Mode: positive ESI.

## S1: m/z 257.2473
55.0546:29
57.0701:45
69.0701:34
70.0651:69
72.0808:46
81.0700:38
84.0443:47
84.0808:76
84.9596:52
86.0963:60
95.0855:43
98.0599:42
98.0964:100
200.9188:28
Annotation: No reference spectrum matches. No confident formula. Small ions: 69.0701 C5H9+, 57.0701 C4H9+, 55.0546 C4H7+. Retention time: 0.2 min.

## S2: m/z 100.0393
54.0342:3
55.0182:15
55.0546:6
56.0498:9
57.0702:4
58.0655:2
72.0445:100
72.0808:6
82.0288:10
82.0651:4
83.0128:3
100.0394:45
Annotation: [M+H]+ of C4H5NO2; best candidate, uncertain: Succinimide, O=C1CCC(=O)N1. Retention time: 0.0 min.
Ranked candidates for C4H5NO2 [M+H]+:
Succinimide, O=C1CCC(=O)N1: 56%
5-iminooxolan-2-one, N=C1CCC(=O)O1: 12%
none of these: 32%
Annotated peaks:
100.0394 C4H6NO2+ precursor
82.0288 C4H4NO+
72.0445 C3H6NO+
56.0498 C3H6N+
55.0182 C3H3O+

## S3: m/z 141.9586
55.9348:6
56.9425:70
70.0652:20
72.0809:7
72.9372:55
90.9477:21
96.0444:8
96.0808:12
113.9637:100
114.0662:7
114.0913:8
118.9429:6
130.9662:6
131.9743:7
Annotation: Reads as inorganic or metal-containing ion. Retention time: 0.0 min.

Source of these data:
Sample origin: Mus musculus
Instrument: Q Exactive
Material: small intestine tissue
Treatment: Trypanosoma cruzi infection
Setting: jejunum
Health: Chagas disease
Method: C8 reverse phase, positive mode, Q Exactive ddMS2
Distance from anus: 35 cm
Time: 12 days post infection
Study: Mice GIMap Small-Intestine Positive
Repository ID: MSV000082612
